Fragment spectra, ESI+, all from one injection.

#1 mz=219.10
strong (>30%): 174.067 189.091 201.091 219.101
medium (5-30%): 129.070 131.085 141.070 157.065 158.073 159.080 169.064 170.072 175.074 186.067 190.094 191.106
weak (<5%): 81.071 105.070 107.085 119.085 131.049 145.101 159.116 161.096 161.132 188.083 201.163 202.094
Low-mass fragments fit 141.070 C11H9+, 131.085 C10H11+, 129.070 C10H9+. tR 130 s.

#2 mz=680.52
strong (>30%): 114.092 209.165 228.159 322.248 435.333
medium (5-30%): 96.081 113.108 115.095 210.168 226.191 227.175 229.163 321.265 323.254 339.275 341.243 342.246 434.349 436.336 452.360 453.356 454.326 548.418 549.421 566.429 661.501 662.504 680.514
Low-mass fragments fit 114.092 C6H12NO+, 113.108 C6H13N2+, 96.081 C6H10N+. tR 138 s.

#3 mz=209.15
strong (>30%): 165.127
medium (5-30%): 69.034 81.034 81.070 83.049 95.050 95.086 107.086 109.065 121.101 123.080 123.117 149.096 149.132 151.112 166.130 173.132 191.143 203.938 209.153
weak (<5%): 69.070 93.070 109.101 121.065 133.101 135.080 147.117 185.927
No confident match or formula. tR 132 s.

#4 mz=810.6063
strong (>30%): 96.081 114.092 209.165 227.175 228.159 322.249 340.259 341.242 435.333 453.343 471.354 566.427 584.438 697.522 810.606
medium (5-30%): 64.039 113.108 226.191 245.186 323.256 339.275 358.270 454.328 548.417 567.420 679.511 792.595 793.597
Low-mass fragments fit 114.092 C6H12NO+, 113.108 C6H13N2+, 96.081 C6H10N+. tR 129 s.

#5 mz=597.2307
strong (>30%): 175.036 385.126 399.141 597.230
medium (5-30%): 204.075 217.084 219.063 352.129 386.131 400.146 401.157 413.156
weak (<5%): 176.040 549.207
No annotation. tR 132 s.

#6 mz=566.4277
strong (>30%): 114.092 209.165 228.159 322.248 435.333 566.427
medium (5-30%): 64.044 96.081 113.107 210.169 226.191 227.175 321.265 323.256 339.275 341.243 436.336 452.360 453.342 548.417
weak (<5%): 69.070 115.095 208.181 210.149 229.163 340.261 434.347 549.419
Low-mass fragments fit 114.092 C6H12NO+, 113.107 C6H13N2+, 96.081 C6H10N+. tR 128 s.

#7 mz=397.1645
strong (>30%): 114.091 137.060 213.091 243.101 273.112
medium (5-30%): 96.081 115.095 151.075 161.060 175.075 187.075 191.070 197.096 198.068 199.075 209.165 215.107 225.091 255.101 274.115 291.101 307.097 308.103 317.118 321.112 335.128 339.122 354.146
Low-mass fragments fit 114.091 C6H12NO+, 96.081 C6H10N+. tR 133 s.

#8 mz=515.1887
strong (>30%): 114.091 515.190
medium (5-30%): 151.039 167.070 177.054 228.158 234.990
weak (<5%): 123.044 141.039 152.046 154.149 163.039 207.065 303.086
Low-mass fragments fit 123.044 C7H7O2+, 114.091 C6H12NO+. tR 131 s.

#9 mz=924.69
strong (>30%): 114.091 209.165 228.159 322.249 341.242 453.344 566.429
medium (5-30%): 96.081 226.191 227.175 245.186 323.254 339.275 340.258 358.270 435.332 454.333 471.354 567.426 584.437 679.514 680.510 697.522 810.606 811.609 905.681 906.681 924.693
Likely formula C48H90N8O9 ([M+H]+, ion C48H91N8O9+). What was isolated is the M+1 isotope of that ion. Estimated probability 0.76. tR 136 s.

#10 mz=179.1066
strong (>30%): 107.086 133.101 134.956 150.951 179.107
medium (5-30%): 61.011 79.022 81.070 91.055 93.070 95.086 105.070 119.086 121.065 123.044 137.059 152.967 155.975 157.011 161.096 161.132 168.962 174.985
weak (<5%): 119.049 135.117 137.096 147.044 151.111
Low-mass fragments fit 137.096 C9H13O+, 123.044 C7H7O2+, 121.065 C8H9O+, 119.086 C9H11+, 107.086 C8H11+, 105.070 C8H9+, 95.086 C7H11+, 93.070 C7H9+, 91.055 C7H7+, 81.070 C6H9+. tR 137 s.

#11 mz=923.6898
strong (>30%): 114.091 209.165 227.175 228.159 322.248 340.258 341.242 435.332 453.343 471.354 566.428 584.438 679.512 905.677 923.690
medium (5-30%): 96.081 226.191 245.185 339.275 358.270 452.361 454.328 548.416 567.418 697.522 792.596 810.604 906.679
Low-mass fragments fit 114.091 C6H12NO+, 96.081 C6H10N+. tR 135 s.

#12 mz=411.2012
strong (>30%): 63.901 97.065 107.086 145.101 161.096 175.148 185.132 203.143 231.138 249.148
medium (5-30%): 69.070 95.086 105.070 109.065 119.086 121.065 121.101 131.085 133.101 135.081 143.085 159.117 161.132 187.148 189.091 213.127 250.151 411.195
Low-mass fragments fit 161.132 C12H17+, 143.085 C11H11+, 135.081 C9H11O+, 131.085 C10H11+, 121.065 C8H9O+, 119.086 C9H11+, 109.065 C7H9O+, 107.086 C8H11+, 105.070 C8H9+, 97.065 C6H9O+, 95.086 C7H11+, 69.070 C5H9+. tR 135 s.

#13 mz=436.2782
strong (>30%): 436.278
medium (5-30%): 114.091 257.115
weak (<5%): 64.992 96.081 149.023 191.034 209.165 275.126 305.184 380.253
Low-mass fragments fit 114.091 C6H12NO+, 96.081 C6H10N+. tR 131 s.

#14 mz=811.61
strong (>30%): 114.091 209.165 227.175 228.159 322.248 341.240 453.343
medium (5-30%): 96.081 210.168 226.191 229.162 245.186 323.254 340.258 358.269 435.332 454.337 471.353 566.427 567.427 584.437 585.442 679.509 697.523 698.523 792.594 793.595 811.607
Likely formula C42H79N7O8 ([M+H]+, ion C42H80N7O8+). What was isolated is the M+1 isotope of that ion. Estimated probability 0.71. tR 130 s.

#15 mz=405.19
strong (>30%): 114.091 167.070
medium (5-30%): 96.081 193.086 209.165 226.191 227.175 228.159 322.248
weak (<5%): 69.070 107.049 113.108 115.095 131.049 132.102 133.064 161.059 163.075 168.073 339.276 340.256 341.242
Low-mass fragments fit 114.091 C6H12NO+, 96.081 C6H10N+. tR 133 s.

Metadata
Sample origin: Euphorbiaceae
Acquired on: Q-Exactive Plus
Preparation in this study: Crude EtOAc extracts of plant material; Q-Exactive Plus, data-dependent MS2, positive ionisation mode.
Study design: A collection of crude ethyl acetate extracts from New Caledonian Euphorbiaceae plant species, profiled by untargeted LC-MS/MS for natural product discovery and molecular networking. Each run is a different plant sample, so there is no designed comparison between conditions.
Setting: New Caledonia
Method: Q-Exactive Plus, ddMS2, positive mode
Material: plant crude extract
Extract: ethyl acetate
Study: New Caledonian Euphorbiaceae part1
